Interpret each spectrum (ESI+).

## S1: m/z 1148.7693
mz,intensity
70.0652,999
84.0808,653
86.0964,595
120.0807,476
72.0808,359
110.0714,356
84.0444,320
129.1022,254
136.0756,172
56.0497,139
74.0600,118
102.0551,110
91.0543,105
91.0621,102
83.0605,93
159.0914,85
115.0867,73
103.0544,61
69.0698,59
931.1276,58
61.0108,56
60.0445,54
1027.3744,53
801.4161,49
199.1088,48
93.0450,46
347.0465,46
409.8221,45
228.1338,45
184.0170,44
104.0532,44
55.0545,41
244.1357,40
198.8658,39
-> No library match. Formula: undetermined. Fragments with one fitting formula: 159.0914 C10H11N2+, 115.0867 C5H11N2O+, 110.0714 C5H8N3+, 103.0544 C8H7+, 102.0551 C4H8NO2+, 91.0543 C7H7+, 86.0964 C5H12N+, 84.0808 C5H10N+, 84.0444 C4H6NO+, 83.0605 C4H7N2+, 74.0600 C3H8NO+, 72.0808 C4H10N+, 70.0652 C4H8N+, 69.0698 C5H9+, 60.0445 C2H6NO+, 56.0497 C3H6N+. Possible markers: 110.0714 (histidine immonium), 86.0964 (leucine or isoleucine immonium), 84.0808 (lysine or pipecolate immonium). Retention 297 s.

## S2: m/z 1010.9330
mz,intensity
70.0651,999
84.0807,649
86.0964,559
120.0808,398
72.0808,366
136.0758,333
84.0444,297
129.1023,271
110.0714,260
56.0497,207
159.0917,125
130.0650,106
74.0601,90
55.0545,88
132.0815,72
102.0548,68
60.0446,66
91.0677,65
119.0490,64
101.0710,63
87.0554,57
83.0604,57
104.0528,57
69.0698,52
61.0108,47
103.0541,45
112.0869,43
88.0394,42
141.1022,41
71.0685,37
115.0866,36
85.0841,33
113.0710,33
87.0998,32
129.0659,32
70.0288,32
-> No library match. Formula: undetermined. Fragments with one fitting formula: 159.0917 C10H11N2+, 130.0650 C9H8N+, 110.0714 C5H8N3+, 102.0548 C4H8NO2+, 101.0710 C4H9N2O+, 87.0554 C3H7N2O+, 86.0964 C5H12N+, 84.0807 C5H10N+, 84.0444 C4H6NO+, 83.0604 C4H7N2+, 74.0601 C3H8NO+, 72.0808 C4H10N+, 70.0651 C4H8N+, 69.0698 C5H9+, 60.0446 C2H6NO+, 56.0497 C3H6N+, 55.0545 C4H7+. Possible markers: 110.0714 (histidine immonium), 86.0964 (leucine or isoleucine immonium), 84.0807 (lysine or pipecolate immonium). Retention 299 s.

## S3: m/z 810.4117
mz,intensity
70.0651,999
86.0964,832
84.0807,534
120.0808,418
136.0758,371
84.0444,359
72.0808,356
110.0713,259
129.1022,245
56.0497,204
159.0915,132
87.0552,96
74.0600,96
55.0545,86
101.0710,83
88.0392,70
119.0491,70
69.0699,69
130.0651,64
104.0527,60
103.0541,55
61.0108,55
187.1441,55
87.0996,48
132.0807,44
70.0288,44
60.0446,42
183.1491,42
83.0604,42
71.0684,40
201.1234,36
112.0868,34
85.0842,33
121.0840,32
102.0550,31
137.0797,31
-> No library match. Formula: undetermined. Fragments with one fitting formula: 159.0915 C10H11N2+, 130.0651 C9H8N+, 110.0713 C5H8N3+, 103.0541 C8H7+, 101.0710 C4H9N2O+, 88.0392 C3H6NO2+, 87.0552 C3H7N2O+, 86.0964 C5H12N+, 84.0807 C5H10N+, 84.0444 C4H6NO+, 74.0600 C3H8NO+, 72.0808 C4H10N+, 70.0651 C4H8N+, 69.0699 C5H9+, 56.0497 C3H6N+, 55.0545 C4H7+. Possible markers: 110.0713 (histidine immonium), 86.0964 (leucine or isoleucine immonium), 84.0807 (lysine or pipecolate immonium). Retention 298 s.

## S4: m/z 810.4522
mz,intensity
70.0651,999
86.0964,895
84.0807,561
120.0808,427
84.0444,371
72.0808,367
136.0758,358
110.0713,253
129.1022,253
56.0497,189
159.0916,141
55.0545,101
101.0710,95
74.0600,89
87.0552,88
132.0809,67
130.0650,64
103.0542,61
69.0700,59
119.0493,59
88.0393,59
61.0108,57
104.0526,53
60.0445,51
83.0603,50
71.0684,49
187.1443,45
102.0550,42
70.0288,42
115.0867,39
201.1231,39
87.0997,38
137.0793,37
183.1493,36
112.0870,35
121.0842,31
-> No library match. Formula: undetermined. Fragments with one fitting formula: 159.0916 C10H11N2+, 132.0809 C9H10N+, 130.0650 C9H8N+, 110.0713 C5H8N3+, 103.0542 C8H7+, 101.0710 C4H9N2O+, 88.0393 C3H6NO2+, 87.0552 C3H7N2O+, 86.0964 C5H12N+, 84.0807 C5H10N+, 84.0444 C4H6NO+, 83.0603 C4H7N2+, 74.0600 C3H8NO+, 72.0808 C4H10N+, 70.0651 C4H8N+, 69.0700 C5H9+, 60.0445 C2H6NO+, 56.0497 C3H6N+, 55.0545 C4H7+. Possible markers: 110.0713 (histidine immonium), 86.0964 (leucine or isoleucine immonium), 84.0807 (lysine or pipecolate immonium). Retention 297 s.

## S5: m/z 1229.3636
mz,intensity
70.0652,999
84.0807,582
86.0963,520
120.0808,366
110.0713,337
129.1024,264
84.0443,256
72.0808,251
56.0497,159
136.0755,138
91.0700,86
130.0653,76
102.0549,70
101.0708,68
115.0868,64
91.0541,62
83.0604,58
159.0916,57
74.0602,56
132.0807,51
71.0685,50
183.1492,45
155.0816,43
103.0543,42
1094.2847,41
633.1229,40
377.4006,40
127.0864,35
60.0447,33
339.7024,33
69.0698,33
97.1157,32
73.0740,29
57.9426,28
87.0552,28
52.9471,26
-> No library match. Formula: undetermined. Fragments with one fitting formula: 159.0916 C10H11N2+, 132.0807 C9H10N+, 130.0653 C9H8N+, 115.0868 C5H11N2O+, 110.0713 C5H8N3+, 102.0549 C4H8NO2+, 101.0708 C4H9N2O+, 91.0541 C7H7+, 86.0963 C5H12N+, 84.0807 C5H10N+, 84.0443 C4H6NO+, 83.0604 C4H7N2+, 74.0602 C3H8NO+, 72.0808 C4H10N+, 70.0652 C4H8N+, 56.0497 C3H6N+. Possible markers: 110.0713 (histidine immonium), 86.0963 (leucine or isoleucine immonium), 84.0807 (lysine or pipecolate immonium). Retention 300 s.

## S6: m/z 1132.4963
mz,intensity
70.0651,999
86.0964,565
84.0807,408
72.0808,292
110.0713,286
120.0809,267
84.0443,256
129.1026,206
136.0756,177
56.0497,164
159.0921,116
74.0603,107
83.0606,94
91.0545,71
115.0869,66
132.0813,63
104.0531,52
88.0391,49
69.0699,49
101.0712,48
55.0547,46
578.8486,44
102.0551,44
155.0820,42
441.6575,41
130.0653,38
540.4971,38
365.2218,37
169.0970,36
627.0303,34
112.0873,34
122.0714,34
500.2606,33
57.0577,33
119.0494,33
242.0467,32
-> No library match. Formula: undetermined. Fragments with one fitting formula: 159.0921 C10H11N2+, 132.0813 C9H10N+, 115.0869 C5H11N2O+, 110.0713 C5H8N3+, 91.0545 C7H7+, 86.0964 C5H12N+, 84.0807 C5H10N+, 84.0443 C4H6NO+, 83.0606 C4H7N2+, 74.0603 C3H8NO+, 72.0808 C4H10N+, 70.0651 C4H8N+, 56.0497 C3H6N+. Possible markers: 110.0713 (histidine immonium), 86.0964 (leucine or isoleucine immonium), 84.0807 (lysine or pipecolate immonium). Retention 300 s.

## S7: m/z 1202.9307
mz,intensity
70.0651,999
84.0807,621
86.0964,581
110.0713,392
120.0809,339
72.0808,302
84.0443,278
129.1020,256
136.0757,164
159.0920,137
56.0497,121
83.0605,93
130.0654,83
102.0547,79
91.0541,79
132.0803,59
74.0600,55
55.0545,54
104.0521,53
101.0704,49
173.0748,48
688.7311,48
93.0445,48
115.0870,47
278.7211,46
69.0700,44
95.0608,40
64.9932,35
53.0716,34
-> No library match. Formula: undetermined. Fragments with one fitting formula: 159.0920 C10H11N2+, 132.0803 C9H10N+, 130.0654 C9H8N+, 110.0713 C5H8N3+, 102.0547 C4H8NO2+, 91.0541 C7H7+, 86.0964 C5H12N+, 84.0807 C5H10N+, 84.0443 C4H6NO+, 83.0605 C4H7N2+, 74.0600 C3H8NO+, 72.0808 C4H10N+, 70.0651 C4H8N+, 56.0497 C3H6N+, 55.0545 C4H7+. Possible markers: 110.0713 (histidine immonium), 86.0964 (leucine or isoleucine immonium), 84.0807 (lysine or pipecolate immonium). Retention 298 s.

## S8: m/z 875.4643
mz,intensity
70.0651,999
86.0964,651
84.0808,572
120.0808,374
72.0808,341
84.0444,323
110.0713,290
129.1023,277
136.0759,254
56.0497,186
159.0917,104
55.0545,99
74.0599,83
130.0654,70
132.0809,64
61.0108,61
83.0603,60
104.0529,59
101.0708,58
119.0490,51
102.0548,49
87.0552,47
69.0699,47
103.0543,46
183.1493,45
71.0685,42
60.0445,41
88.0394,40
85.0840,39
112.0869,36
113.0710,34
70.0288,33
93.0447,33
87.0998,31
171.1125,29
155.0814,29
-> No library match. Formula: undetermined. Fragments with one fitting formula: 159.0917 C10H11N2+, 132.0809 C9H10N+, 130.0654 C9H8N+, 110.0713 C5H8N3+, 101.0708 C4H9N2O+, 86.0964 C5H12N+, 84.0808 C5H10N+, 84.0444 C4H6NO+, 83.0603 C4H7N2+, 74.0599 C3H8NO+, 72.0808 C4H10N+, 70.0651 C4H8N+, 56.0497 C3H6N+, 55.0545 C4H7+. Possible markers: 110.0713 (histidine immonium), 86.0964 (leucine or isoleucine immonium), 84.0808 (lysine or pipecolate immonium). Retention 299 s.

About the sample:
Species: Mus musculus
Instrument: Q Exactive
Study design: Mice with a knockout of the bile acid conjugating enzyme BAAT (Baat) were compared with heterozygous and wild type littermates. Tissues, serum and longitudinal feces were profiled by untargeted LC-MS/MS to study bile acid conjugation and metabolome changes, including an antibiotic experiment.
Material: liver
Extract: 70% methanol
Title: BAAT knockout mouse metabolome
Keywords: Mouse, bile acid, BAAT
